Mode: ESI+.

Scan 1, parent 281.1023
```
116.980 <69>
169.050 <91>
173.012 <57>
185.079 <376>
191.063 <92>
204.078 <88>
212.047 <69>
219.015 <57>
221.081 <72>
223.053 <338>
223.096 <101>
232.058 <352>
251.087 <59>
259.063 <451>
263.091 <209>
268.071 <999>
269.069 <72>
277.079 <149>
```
Composition C14H17O6+; not identified further. Possibly formed in the source. Some main peaks are unassigned, so the spectrum may be mixed. It comes off at 138 s.

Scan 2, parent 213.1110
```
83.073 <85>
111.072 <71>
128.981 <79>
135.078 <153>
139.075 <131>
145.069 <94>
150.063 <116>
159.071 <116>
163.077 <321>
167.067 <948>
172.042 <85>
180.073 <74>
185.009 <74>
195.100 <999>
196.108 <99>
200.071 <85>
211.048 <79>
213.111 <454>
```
Ion formula probably C11H17O4+. It comes off at 136 s.

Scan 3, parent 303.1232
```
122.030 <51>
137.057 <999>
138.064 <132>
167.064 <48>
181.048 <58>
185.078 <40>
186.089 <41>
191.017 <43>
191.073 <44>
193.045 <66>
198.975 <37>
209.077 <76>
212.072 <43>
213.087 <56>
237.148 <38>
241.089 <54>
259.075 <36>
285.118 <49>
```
Composition C17H19O5+; not identified further. A better scan would help confirm this. Some main peaks are unassigned, so the spectrum may be mixed. It comes off at 134 s.

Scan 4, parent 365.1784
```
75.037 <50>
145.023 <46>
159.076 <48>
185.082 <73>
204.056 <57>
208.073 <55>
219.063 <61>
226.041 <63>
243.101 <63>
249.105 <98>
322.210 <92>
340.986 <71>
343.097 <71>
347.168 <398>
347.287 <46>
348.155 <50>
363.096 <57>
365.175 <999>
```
Precursor loses H2O to 347.168. Candidate ion formulas, none certain: C15H26N4NaO5+, score 0.51; C17H25N4O5+, score 0.18. Top candidate: [M+Na]+ of C15H26N4O5. Assuming C15H26N4NaO5+: main product ions: 347.168 C15H24N4NaO4+, 243.101 C13H16NaO3+, 226.041 C6H9N3NaO5+, 204.056 C4H11N3NaO5+, 145.023 C4H5N2O4+. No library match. It comes off at 134 s.

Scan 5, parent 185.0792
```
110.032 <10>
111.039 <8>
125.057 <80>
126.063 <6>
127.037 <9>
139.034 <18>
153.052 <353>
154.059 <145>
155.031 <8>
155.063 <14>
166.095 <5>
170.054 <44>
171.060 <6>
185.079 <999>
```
Composition C9H13O4+; not identified further. A better scan would help confirm this. It comes off at 134 s.

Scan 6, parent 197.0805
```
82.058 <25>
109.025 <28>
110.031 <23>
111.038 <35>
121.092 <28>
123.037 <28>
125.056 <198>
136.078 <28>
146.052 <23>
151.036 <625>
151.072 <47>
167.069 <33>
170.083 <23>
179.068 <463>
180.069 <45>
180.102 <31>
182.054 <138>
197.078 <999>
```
Composition C10H13O4+; not identified further. A better scan would help confirm this. It comes off at 136 s.

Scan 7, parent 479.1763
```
133.046 <225>
167.065 <193>
185.079 <791> "C9H13O4+"
186.079 <87>
194.057 <281>
195.059 <100>
197.081 <394> "C10H13O4+"
209.078 <999> "C11H13O4+"
210.085 <87>
221.082 <98>
227.090 <901> "C11H15O5+"
228.095 <148>
251.091 <217> "C13H15O5+"
263.091 <182> "C14H15O5+"
281.102 <818> "C14H17O6+"
299.112 <265> "C14H19O7+"
311.113 <132> "C15H19O7+"
317.123 <135> "C14H21O8+"
```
[M+H]+ of C20H30O13; probably Kelampayoside A, COc1cc(OC2OC(COC3OCC(O)(CO)C3O)C(O)C(O)C2O)cc(OC)c1OC or a near isomer. It comes off at 138 s.
Chance of each structure for C20H30O13 [M+H]+: Kelampayoside A, COc1cc(OC2OC(COC3OCC(O)(CO)C3O)C(O)C(O)C2O)cc(OC)c1OC 24% | COc1cc(OC2OC(COC3OCC(O)C(O)C3O)C(O)C(O)C2O)cc(OC)c1OC 3% | something else 73%

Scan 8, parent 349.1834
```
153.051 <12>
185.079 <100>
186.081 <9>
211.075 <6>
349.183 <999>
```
Tentatively heptaethylene glycol, OCCOCCOCCOCCOCCOCCOCCO (C14H30O8, [M+Na]+). Another ion of the same compound would help confirm this. It comes off at 139 s.

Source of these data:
Sample origin: Homo sapiens
Acquired on: maXis
This injection: material: skin; clinical group: healthy
Project: DrugMetabolism
Tags: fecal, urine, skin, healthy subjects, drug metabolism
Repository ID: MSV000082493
